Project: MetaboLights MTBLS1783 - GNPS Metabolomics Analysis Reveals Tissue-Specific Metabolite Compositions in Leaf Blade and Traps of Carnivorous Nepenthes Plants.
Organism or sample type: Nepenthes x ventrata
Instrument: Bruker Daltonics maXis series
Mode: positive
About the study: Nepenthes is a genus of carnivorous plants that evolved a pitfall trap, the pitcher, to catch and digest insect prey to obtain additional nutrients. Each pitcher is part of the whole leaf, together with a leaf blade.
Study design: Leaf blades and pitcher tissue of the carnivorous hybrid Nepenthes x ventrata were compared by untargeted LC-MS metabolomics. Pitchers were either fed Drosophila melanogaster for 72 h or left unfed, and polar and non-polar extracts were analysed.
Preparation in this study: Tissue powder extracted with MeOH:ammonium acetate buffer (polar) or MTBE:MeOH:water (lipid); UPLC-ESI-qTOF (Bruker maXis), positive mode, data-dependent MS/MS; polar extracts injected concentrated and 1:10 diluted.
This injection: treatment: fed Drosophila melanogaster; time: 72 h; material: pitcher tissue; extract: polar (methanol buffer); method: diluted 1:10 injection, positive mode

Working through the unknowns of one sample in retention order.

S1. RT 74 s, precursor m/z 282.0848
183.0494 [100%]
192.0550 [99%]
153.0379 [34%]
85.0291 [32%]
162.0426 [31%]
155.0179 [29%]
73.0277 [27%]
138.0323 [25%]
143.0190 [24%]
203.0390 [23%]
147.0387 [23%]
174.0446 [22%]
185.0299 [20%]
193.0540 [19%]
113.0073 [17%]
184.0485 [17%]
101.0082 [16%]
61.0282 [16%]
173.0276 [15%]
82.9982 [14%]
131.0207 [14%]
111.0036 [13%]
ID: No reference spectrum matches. No formula scored well. By mass alone: 85.0291 C4H5O2+, 73.0277 C3H5O2+, 61.0282 C2H5O2+.

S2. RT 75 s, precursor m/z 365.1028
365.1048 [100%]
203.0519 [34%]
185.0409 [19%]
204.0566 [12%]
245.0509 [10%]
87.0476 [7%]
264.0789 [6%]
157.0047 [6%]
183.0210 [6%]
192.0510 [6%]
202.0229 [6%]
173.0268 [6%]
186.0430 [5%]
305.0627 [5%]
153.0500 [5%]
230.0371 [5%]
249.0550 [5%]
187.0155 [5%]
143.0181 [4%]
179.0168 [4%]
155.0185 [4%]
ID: Likely formula C12H22O11 ([M+Na]+, ion C12H22NaO11+).
Peak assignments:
- m/z 143.0181 C2H7O7+
- m/z 155.0185 C3H7O7+
- m/z 185.0409 C6H10NaO5+
- m/z 203.0519 C6H12NaO6+
- m/z 245.0509 C6H13O10+
- m/z 365.1048 precursor

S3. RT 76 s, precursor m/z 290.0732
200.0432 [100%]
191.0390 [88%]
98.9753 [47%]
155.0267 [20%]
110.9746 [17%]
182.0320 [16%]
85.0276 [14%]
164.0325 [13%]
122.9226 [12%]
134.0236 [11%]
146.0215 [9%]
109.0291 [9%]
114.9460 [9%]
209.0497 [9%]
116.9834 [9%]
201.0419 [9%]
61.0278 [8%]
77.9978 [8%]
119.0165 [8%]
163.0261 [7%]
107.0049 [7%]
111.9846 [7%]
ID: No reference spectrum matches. No formula scored well. By mass alone: 109.0291 C6H5O2+, 61.0278 C2H5O2+.

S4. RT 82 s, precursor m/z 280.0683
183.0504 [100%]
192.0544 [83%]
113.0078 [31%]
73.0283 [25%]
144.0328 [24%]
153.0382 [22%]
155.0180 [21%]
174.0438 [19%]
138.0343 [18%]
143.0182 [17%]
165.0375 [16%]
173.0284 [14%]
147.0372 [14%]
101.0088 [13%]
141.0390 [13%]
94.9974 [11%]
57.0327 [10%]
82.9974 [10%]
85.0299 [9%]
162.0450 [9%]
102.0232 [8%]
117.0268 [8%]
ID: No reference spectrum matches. No formula scored well. By mass alone: 73.0283 C3H5O2+, 57.0327 C3H5O+.

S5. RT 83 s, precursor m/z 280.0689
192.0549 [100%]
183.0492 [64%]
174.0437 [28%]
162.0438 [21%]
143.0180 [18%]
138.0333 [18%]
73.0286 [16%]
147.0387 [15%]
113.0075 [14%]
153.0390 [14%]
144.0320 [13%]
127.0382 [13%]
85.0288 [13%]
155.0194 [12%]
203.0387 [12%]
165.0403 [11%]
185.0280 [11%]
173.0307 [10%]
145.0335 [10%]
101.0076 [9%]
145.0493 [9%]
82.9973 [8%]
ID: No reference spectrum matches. No formula scored well. By mass alone: 85.0288 C4H5O2+, 73.0286 C3H5O2+.

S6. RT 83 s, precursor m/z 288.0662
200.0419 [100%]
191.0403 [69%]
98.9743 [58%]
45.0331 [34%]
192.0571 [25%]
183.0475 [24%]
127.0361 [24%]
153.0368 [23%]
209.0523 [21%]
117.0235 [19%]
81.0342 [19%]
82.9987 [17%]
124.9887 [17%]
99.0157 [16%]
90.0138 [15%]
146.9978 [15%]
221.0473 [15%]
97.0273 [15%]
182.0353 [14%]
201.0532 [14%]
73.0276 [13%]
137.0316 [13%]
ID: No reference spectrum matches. No formula scored well. By mass alone: 81.0342 C5H5O+, 73.0276 C3H5O2+, 45.0331 C2H5O+.

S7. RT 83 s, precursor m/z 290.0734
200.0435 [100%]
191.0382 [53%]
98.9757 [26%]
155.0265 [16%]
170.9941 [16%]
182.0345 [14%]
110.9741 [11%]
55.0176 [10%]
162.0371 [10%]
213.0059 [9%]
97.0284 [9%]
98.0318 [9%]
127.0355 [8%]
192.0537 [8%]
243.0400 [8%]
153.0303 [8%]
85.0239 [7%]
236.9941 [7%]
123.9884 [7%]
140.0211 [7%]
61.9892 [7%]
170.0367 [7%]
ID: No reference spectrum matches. No formula scored well. By mass alone: 55.0176 C3H3O+.

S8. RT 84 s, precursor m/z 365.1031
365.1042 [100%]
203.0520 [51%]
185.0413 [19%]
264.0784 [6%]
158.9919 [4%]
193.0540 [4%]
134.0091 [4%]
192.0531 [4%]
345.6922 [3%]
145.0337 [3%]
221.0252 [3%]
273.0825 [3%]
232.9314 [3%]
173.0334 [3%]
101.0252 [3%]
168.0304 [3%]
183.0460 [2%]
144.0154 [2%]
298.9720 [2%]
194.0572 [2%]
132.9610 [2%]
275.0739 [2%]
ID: Likely formula C12H22O11 ([M+Na]+, ion C12H22NaO11+).
Peak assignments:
- m/z 158.9919 C5H3O6+
- m/z 185.0413 C6H10NaO5+
- m/z 203.0520 C6H12NaO6+
- m/z 221.0252 C5H10NaO8+
- m/z 273.0825 C8H17O10+ loss of C4H5NaO
- m/z 365.1042 precursor

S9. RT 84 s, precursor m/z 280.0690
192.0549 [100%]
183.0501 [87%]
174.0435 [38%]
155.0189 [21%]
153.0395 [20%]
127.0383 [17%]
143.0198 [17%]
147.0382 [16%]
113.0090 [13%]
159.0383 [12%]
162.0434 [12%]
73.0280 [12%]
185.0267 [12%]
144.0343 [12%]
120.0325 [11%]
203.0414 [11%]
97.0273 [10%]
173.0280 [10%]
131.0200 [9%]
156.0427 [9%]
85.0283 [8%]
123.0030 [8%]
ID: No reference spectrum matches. No formula scored well. By mass alone: 85.0283 C4H5O2+, 73.0280 C3H5O2+.

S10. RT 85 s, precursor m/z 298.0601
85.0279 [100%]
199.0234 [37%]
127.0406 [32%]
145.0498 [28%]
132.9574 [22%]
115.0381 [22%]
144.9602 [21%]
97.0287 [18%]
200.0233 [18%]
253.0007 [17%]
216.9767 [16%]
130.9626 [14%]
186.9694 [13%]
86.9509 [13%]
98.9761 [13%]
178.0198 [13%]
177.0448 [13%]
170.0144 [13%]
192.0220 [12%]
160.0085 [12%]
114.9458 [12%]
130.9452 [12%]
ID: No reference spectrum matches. No formula scored well. By mass alone: 85.0279 C4H5O2+.

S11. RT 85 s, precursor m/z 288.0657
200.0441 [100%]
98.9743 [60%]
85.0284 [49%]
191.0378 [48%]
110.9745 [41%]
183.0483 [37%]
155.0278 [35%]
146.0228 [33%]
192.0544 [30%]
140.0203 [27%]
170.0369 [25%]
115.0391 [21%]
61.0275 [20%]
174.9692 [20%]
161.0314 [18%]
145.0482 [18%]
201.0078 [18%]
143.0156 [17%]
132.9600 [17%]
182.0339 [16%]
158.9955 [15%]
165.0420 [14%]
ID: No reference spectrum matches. No formula scored well. By mass alone: 115.0391 C5H7O3+, 85.0284 C4H5O2+, 61.0275 C2H5O2+.

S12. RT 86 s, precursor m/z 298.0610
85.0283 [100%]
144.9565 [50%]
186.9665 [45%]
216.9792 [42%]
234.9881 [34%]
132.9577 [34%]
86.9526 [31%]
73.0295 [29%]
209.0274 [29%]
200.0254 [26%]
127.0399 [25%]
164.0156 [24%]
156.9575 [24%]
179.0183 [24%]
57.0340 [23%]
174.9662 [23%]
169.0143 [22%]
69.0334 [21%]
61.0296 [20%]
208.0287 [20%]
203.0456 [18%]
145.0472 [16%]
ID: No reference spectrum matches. No formula scored well. By mass alone: 85.0283 C4H5O2+, 57.0340 C3H5O+.

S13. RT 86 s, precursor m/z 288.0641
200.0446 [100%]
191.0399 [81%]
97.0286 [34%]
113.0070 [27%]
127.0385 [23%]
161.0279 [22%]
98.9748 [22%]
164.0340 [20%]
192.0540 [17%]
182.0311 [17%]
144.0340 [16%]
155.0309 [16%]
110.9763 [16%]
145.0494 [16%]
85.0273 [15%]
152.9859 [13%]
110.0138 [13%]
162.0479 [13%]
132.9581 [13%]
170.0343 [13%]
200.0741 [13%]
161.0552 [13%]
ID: Ion formula probably C10H14N3O5S+.
Peak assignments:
- m/z 85.0273 C4H5O2+
- m/z 97.0286 C5H5O2+
- m/z 98.9748 H3O4S+
- m/z 110.9763 C4HNOS+•
- m/z 127.0385 C6H7O3+
- m/z 132.9581 C3HO4S+
- m/z 145.0494 C6H9O4+
- m/z 152.9859 C3H5O5S+
- m/z 161.0279 C9H7NS+•
- m/z 161.0552 C5H9N2O4+
- m/z 164.0340 C8H6NO3+
- m/z 182.0311 C7H6N2O4+•
- m/z 192.0540 C9H8N2O3+•
- m/z 200.0446 C10H6N3O2+ loss of H8O3S
- m/z 200.0741 C9H14NO2S+ loss of CN2O3

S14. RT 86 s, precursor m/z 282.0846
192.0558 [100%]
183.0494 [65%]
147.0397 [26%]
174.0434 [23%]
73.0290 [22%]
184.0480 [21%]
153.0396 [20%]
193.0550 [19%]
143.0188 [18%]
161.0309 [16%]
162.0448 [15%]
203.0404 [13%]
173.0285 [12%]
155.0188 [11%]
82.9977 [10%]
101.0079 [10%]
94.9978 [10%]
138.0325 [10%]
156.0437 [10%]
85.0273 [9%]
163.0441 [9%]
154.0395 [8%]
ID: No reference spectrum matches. No formula scored well. By mass alone: 73.0290 C3H5O2+.

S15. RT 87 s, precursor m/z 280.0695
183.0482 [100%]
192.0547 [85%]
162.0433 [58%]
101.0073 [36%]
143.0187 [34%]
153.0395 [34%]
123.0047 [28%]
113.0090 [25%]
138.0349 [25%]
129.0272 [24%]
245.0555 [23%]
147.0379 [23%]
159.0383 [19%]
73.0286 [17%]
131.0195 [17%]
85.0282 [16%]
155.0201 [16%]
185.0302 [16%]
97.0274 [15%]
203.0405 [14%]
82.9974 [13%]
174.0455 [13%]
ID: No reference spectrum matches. No formula scored well. By mass alone: 85.0282 C4H5O2+, 73.0286 C3H5O2+.

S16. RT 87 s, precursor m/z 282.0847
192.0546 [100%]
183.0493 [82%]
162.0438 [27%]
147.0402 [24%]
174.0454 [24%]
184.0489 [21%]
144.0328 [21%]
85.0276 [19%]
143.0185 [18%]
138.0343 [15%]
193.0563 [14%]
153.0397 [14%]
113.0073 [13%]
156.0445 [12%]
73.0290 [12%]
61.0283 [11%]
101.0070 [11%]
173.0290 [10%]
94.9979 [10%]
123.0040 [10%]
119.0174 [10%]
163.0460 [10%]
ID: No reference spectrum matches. No formula scored well. By mass alone: 73.0290 C3H5O2+, 61.0283 C2H5O2+.

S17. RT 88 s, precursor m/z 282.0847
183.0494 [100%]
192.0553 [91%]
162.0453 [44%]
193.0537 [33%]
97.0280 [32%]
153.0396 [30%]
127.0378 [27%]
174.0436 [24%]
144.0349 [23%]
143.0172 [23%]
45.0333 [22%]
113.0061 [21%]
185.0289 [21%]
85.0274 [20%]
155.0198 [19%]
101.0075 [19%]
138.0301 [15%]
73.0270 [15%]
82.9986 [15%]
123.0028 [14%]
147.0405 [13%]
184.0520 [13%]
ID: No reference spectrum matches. No formula scored well. By mass alone: 73.0270 C3H5O2+, 45.0333 C2H5O+.

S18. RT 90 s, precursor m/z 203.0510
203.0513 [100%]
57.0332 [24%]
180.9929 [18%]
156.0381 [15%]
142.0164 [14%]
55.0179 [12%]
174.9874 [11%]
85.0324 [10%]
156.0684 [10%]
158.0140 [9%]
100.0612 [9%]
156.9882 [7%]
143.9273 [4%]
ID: Ion formula probably C6H12NaO6+. A better scan would help confirm this.

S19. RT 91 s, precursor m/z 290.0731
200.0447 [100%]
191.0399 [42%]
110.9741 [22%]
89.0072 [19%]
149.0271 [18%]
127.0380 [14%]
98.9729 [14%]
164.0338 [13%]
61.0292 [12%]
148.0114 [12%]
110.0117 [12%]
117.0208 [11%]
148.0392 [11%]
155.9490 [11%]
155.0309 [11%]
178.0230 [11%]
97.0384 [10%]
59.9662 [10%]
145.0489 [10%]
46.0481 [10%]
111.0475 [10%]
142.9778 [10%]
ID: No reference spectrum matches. No formula scored well. Losses from the precursor: C6H12O6 to 110.0117. By mass alone: 61.0292 C2H5O2+.

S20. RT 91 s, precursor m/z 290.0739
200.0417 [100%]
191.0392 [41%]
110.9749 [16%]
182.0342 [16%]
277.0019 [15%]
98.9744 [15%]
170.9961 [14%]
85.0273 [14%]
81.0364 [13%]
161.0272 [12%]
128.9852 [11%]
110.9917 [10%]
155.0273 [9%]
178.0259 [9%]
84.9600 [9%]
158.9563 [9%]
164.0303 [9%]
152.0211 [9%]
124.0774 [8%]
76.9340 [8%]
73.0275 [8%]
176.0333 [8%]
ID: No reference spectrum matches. No formula scored well. By mass alone: 73.0275 C3H5O2+.

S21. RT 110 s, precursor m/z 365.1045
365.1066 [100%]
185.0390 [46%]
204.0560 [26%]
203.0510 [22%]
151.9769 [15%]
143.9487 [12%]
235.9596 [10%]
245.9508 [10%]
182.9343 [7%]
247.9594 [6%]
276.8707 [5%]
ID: Ion formula probably C12H22NaO11+.

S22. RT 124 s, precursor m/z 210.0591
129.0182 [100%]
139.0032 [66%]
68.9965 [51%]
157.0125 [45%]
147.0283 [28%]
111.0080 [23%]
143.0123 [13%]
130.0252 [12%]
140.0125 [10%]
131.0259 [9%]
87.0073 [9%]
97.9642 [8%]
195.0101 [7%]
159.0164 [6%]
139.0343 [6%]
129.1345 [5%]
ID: [M+NH4]+ of C6H8O7, probably Citric acid, O=C(O)CC(O)(CC(=O)O)C(=O)O. Class: Carboxylic acids and derivatives.
Peak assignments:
- m/z 68.9965 C3HO2+
- m/z 87.0073 C3H3O3+
- m/z 111.0080 C5H3O3+ loss of CH9NO4
- m/z 129.0182 C5H5O4+ loss of CH7NO3
- m/z 147.0283 C5H7O5+ loss of CH5NO2
- m/z 157.0125 C6H5O5+ loss of 2 H2O + NH3
Candidates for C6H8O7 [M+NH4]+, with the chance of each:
- Citric acid, O=C(O)CC(O)(CC(=O)O)C(=O)O (81%)
- none of these (19%)
